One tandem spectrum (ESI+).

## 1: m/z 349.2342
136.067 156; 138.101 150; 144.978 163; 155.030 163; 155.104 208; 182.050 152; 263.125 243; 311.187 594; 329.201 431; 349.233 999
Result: No annotation. Eluted at 384 s.

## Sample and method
Sample origin: Mus musculus
MS platform: maXis
Material: feces
Treatment: pHMO in drinking water
Method: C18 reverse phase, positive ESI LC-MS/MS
Time: day after treatment: d14
Treatment stage: Post-treatment
Accession: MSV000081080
